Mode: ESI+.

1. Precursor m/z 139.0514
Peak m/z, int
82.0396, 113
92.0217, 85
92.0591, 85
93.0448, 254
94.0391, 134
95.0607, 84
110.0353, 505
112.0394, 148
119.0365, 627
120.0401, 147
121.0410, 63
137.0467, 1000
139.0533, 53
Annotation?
[M+H]+ of C6H6N2O2, probably Urocanic acid, O=C(O)C=Cc1cnc[nH]1. Much of the strong signal is not assigned to this ion. Observed at 0.5 min.

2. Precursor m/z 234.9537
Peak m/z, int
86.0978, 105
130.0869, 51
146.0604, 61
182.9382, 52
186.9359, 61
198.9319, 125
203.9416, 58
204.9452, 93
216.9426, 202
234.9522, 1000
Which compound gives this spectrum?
Reads as inorganic or metal-containing ion. Observed at 1.1 min.

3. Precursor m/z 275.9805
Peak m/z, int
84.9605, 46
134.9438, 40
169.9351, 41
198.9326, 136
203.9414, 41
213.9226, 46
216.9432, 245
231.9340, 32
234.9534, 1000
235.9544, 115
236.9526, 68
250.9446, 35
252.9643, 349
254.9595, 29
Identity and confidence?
Reads as inorganic or metal-containing ion. Observed at 0.1 min.

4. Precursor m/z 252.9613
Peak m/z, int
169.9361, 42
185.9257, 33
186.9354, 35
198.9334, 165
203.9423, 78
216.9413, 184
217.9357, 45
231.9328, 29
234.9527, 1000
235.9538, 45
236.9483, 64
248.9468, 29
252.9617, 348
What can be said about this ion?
Reads as inorganic or metal-containing ion. Observed at 0.1 min.

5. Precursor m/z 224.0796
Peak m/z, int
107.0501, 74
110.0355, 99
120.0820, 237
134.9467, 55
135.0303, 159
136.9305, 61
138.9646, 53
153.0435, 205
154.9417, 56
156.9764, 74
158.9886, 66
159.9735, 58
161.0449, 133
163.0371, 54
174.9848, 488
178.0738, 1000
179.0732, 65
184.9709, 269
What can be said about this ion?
Losses from the precursor: CH2O2 to 178.0738. Fragments with one fitting formula: 120.0820 C8H10N+. Often a marker: 120.0820 (phenylalanine immonium); isomers are possible. Observed at 0.9 min.

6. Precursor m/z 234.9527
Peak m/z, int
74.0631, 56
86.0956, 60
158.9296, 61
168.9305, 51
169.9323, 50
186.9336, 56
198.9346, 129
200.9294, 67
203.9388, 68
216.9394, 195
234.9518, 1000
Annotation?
Reads as inorganic or metal-containing ion. Observed at 1.1 min.

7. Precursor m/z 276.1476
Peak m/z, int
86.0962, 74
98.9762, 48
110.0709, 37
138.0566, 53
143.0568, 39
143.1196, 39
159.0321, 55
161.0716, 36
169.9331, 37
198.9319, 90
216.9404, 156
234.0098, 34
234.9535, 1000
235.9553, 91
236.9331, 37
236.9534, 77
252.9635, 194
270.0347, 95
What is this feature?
Reads as inorganic or metal-containing ion. Observed at 0.7 min.

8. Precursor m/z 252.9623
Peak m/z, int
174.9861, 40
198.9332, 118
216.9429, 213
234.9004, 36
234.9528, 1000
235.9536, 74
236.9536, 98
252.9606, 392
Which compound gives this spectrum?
Reads as inorganic or metal-containing ion. Observed at 1.1 min.

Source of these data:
Organism: Mus musculus
Mass spectrometer: maXis
Preparation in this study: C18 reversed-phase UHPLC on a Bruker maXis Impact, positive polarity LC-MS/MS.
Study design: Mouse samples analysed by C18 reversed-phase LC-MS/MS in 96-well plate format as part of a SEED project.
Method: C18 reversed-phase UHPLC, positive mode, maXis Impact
Project: SEED - select analysis files
